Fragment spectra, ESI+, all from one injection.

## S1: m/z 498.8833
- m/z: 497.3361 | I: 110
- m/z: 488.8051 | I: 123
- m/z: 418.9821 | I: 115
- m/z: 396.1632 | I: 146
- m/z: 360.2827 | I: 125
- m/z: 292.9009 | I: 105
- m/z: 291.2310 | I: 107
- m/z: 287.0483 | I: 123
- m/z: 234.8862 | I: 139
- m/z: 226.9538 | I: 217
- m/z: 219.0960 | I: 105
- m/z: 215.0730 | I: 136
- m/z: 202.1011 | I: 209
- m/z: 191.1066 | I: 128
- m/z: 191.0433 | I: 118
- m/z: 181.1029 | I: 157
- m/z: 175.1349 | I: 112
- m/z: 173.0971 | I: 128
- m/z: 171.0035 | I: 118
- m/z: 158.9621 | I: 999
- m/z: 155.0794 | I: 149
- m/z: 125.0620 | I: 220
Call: Likely inorganic or metal-containing ion. A better scan would help confirm this. Observed at 527 s.

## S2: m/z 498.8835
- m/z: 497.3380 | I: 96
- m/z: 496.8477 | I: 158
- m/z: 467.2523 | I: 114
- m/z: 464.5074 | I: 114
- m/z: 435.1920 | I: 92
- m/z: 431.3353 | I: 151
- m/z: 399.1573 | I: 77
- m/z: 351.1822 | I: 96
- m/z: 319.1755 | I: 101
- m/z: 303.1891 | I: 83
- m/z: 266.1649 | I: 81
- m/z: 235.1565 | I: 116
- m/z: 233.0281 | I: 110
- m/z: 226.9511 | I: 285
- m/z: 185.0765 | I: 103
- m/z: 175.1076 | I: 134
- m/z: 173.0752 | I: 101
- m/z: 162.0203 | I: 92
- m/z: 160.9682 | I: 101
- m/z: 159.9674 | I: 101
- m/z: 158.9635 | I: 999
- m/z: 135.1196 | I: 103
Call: Likely inorganic or metal-containing ion. A better scan would help confirm this. Observed at 558 s.

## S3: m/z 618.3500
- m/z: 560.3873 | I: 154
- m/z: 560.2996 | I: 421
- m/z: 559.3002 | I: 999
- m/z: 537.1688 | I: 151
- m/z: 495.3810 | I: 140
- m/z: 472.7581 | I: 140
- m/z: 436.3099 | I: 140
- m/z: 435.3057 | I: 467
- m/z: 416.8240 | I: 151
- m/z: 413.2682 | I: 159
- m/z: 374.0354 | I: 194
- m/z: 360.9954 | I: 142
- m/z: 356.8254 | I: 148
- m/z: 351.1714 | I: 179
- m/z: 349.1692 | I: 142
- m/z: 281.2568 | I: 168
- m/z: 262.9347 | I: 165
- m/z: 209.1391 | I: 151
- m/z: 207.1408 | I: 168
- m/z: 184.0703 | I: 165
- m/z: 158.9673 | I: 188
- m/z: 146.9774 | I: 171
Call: Best ion formula, uncertain: C32H54NNaO7P+. Another ion of the same compound would help confirm this. Observed at 394 s.

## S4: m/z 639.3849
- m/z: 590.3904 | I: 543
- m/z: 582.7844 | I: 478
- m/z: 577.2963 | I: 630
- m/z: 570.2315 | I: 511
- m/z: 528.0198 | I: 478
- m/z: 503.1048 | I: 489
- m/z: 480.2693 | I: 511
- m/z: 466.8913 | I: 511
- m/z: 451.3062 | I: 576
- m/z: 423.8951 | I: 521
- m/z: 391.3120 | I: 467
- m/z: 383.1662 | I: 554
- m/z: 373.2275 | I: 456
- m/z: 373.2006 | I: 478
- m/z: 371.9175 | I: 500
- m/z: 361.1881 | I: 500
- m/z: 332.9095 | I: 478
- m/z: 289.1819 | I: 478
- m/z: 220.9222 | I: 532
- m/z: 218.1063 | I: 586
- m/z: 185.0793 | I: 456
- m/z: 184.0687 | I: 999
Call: Best ion formula, uncertain: C34H57NO8P+. What was isolated is the M+1 isotope of that ion. Observed at 407 s.

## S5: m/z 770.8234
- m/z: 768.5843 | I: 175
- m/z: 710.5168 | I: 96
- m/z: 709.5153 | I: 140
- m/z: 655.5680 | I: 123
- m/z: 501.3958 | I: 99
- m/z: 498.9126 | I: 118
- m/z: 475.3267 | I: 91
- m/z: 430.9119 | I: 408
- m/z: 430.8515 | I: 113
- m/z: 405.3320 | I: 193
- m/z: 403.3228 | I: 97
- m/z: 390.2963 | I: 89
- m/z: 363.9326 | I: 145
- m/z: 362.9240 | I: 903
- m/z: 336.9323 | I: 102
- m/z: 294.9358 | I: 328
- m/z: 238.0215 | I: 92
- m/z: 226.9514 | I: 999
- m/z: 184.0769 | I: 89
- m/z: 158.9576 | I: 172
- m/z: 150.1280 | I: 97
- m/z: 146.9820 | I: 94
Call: Likely salt cluster ion: C8H13O23S2Na10+. A better scan would help confirm this. Observed at 591 s.

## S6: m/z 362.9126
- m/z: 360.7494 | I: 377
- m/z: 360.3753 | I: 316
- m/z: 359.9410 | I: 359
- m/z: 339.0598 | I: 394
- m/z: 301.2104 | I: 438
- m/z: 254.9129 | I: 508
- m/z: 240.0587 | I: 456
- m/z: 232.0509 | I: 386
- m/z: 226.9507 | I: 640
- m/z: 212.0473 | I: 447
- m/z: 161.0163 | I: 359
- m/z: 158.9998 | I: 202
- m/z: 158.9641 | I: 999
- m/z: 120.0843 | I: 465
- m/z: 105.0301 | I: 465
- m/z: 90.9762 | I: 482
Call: Likely inorganic or metal-containing ion. A better scan would help confirm this. Observed at 570 s.

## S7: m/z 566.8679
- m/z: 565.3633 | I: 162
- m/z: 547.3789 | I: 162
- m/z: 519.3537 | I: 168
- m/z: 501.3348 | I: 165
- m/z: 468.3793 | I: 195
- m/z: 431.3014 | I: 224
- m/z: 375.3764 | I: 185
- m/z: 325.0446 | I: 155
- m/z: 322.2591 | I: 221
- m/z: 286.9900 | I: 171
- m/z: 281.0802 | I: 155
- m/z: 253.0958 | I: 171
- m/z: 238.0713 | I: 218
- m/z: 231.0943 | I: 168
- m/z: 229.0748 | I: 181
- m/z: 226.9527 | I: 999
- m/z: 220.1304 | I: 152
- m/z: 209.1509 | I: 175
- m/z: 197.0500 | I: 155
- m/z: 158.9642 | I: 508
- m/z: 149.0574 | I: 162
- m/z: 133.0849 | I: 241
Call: Likely inorganic or metal-containing ion. A better scan would help confirm this. Observed at 511 s.

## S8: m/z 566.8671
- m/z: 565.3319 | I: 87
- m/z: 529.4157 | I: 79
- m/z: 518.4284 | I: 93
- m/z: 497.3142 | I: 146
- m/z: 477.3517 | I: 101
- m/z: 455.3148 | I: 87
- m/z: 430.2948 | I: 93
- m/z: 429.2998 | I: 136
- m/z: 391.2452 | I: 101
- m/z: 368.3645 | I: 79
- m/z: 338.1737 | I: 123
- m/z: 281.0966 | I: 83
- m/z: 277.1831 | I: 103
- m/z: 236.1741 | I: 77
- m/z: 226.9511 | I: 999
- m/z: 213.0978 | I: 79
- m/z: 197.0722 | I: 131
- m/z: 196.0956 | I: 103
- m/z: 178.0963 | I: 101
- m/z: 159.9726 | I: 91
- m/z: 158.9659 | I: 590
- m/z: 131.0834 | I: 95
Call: Likely inorganic or metal-containing ion. A better scan would help confirm this. Observed at 556 s.

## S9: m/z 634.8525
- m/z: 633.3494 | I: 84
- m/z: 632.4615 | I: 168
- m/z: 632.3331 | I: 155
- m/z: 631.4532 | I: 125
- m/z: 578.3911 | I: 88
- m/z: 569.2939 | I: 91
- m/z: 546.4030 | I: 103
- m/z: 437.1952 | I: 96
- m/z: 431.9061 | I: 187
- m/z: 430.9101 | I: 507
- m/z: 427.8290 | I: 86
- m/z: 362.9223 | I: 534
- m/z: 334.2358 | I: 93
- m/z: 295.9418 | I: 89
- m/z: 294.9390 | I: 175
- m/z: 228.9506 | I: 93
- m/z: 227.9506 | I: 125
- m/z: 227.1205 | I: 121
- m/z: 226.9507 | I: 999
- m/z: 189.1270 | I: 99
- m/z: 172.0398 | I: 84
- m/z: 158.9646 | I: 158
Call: Likely inorganic or metal-containing ion. A better scan would help confirm this. Observed at 579 s.

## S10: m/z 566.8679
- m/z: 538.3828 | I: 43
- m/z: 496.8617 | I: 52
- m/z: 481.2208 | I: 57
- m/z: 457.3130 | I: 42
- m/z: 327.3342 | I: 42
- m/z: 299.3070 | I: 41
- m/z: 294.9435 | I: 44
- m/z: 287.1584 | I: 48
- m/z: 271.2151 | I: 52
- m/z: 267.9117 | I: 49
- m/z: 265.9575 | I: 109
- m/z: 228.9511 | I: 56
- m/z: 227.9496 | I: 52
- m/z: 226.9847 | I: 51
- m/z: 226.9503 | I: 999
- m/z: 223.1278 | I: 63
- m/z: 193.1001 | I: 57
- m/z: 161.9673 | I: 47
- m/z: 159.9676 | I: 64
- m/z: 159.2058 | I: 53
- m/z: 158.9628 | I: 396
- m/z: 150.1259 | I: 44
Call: Likely inorganic or metal-containing ion. A better scan would help confirm this. Observed at 589 s.

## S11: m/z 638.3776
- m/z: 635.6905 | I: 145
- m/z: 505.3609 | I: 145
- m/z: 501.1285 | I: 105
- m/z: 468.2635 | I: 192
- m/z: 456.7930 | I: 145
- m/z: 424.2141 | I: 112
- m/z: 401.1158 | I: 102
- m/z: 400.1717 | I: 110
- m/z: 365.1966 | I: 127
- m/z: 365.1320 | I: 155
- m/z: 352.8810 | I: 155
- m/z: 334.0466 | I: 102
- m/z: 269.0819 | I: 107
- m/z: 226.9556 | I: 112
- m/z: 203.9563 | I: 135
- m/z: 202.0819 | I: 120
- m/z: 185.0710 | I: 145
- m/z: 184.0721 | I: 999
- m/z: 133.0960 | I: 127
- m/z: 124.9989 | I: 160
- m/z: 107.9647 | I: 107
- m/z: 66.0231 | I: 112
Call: A weak lead: PC 26:6, C34H56NO8P, [M+H]+. A better scan would help confirm this. Observed at 396 s.

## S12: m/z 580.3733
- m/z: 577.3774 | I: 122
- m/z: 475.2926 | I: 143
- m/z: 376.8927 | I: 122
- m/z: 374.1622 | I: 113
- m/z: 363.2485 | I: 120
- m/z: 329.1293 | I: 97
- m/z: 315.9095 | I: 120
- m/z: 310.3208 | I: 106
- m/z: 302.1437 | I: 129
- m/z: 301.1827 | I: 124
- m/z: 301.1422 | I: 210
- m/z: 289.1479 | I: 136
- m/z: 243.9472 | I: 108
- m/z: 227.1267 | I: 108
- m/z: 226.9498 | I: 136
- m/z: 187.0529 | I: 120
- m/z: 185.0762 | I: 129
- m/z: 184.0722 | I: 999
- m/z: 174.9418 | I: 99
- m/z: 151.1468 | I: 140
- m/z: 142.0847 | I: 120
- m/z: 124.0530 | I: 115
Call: A weak lead: LPC 24:5, C32H56NO7P, [M+H-H2O]+. A better scan would help confirm this. Observed at 406 s.

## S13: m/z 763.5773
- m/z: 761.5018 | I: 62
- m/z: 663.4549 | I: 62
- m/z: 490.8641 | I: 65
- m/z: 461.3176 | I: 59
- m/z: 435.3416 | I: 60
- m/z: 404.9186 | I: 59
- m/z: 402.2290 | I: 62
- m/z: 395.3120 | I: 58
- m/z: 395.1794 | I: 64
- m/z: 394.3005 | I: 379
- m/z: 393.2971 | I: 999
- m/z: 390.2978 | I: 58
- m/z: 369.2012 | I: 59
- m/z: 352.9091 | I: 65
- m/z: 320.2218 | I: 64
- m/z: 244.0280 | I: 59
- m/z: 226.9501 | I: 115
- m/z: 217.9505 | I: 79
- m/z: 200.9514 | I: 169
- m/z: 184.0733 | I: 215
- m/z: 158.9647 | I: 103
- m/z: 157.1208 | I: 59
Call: Best ion formula, uncertain: C44H80N2O6P+. Observed at 555 s.

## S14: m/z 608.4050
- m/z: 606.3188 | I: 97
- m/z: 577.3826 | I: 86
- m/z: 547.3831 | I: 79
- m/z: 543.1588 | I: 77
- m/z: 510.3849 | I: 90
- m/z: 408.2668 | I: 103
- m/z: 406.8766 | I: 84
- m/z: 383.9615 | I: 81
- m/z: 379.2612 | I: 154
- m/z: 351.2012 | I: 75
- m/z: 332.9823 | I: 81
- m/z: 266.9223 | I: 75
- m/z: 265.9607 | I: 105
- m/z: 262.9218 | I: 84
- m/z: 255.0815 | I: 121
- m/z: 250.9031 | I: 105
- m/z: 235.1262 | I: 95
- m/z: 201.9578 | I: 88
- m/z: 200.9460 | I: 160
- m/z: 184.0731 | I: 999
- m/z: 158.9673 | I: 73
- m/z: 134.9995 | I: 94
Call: A weak lead: LPC 26:5, C34H60NO7P, [M+H-H2O]+. A better scan would help confirm this. Observed at 444 s.

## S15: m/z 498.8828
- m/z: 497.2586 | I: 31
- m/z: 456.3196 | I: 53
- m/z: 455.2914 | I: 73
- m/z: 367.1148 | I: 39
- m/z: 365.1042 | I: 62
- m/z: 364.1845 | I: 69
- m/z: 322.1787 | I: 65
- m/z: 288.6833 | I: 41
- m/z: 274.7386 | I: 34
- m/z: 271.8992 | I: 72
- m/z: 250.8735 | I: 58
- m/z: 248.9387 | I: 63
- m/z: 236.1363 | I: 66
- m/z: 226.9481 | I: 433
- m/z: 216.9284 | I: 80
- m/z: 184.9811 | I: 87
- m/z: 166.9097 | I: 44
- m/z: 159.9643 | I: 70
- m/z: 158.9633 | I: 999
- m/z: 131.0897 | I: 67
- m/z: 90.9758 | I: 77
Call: Likely inorganic or metal-containing ion. Observed at 592 s.

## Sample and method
Organism or sample type: Acropora yongei
MS platform: maXis
Preparation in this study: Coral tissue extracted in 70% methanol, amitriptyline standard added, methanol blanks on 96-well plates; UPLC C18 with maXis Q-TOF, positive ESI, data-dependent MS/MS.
Material: coral tissue extract
Method: C18 UPLC, positive ESI, maXis Q-TOF
Extract: 70% methanol
Dataset: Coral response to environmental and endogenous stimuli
Keywords: coral, bleaching, growth, ontogeny
